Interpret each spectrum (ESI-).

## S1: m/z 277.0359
Minor: 114.874; 118.879; 193.059; 259.045. Moderate: 104.914. Major: 133.011 [C8H5S-].
Result: Ion formula probably C14H13O2S2-. tR 11.7 min. Energy setting: 35.

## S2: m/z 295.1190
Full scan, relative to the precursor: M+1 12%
Minor: 110.867; 128.927; 221.255; 251.201; 258.906. Moderate: 108.870. Major: 147.066 [C6H11O4-].
Result: Ion formula probably C15H19O6-. tR 11.8 min. Energy setting: 35.

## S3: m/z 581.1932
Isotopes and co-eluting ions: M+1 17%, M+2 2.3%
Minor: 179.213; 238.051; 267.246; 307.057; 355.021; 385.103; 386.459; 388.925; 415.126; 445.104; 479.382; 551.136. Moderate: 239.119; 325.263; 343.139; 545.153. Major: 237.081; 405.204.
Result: Candidate ion formulas, none certain: C22H37N4O10S2- (74% of fragment height). tR 12.7 min. Energy setting: 35.

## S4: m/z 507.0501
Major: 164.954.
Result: Likely inorganic or metal-containing ion. The spectrum may be mixed. tR 12.9 min. Energy setting: 35.

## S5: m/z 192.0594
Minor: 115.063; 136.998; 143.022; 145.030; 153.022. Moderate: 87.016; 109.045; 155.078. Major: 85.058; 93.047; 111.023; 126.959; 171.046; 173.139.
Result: Ion formula probably C7H11O6-. The selected precursor is its M+1 isotope peak. The spectrum may be mixed. tR 13.5 min. Energy setting: 35.

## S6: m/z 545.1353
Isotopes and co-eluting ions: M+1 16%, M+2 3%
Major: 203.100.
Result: Candidate ion formulas, none certain: C30H26O8P- (85% of fragment height). tR 14.8 min. Energy setting: 35.

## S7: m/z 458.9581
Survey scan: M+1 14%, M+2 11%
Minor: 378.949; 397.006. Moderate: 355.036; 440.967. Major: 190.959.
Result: Likely inorganic or metal-containing ion. tR 15.6 min. Energy setting: 35.

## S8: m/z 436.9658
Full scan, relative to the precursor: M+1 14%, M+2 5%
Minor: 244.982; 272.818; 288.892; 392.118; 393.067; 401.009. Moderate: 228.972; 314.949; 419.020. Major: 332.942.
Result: Likely inorganic or metal-containing ion. tR 16.0 min. Energy setting: 35.

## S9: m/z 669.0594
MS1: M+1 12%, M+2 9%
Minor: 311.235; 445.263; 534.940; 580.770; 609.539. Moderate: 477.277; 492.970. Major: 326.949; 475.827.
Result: Likely inorganic or metal-containing ion. tR 16.3 min. Energy setting: 35.

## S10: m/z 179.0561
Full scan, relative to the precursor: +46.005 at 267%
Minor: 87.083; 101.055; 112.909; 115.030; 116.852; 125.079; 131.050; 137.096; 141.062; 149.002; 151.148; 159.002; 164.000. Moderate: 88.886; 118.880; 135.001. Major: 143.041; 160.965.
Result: Ion formula probably C6H11O6-. A better scan would help confirm this. Much of the strong signal is not assigned to this ion. tR 16.4 min. Energy setting: 35.

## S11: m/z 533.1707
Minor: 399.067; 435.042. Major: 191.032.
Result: Candidate ion formulas, none certain: C24H29N4O8S- (63% of fragment height); C32H25N2O6- (63% of fragment height). The spectrum may be mixed. tR 16.5 min. Energy setting: 35.

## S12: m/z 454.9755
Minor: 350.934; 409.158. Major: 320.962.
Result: Likely inorganic or metal-containing ion. tR 16.9 min. Energy setting: 35.

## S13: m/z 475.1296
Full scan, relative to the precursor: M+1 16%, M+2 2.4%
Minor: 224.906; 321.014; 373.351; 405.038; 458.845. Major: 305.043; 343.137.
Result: Candidate ion formulas, none certain: C24H22F3N2O3S- (54% of fragment height). If right, neutral C24H23F3N2O3S, [M-H]-. tR 17.1 min. Energy setting: 35.

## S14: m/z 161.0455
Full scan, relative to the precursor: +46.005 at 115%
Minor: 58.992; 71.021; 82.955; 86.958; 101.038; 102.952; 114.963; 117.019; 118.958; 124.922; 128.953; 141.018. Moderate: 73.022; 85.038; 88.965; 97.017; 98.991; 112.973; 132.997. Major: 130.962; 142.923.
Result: Ion formula probably C6H9O5-. Much of the strong signal is not assigned to this ion. tR 17.7 min. Energy setting: 35.

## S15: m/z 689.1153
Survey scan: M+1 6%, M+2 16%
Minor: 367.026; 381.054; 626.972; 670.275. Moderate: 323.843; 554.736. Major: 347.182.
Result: Candidate ion formulas, none certain: C34H25O16- (56% of fragment height). If right, neutral C34H26O16, [M-H]-. tR 17.7 min. Energy setting: 35.

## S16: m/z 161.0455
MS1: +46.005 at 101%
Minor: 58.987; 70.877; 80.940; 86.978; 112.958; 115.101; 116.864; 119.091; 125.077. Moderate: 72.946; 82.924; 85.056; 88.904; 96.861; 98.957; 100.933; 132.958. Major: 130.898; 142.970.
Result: Ion formula probably C6H9O5-. A better scan would help confirm this. Much of the strong signal is not assigned to this ion. tR 18.4 min. Energy setting: 35.

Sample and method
Listed for the study as a whole: Petroselinum crispum, blank sample
MS platform: LTQ-FT (Thermo Fisher Scientific)
Sample metadata: cultivar: Paramount; tissue: shoot; organism: Petroselinum crispum
Study: LC-MS analysis of parsley
Repository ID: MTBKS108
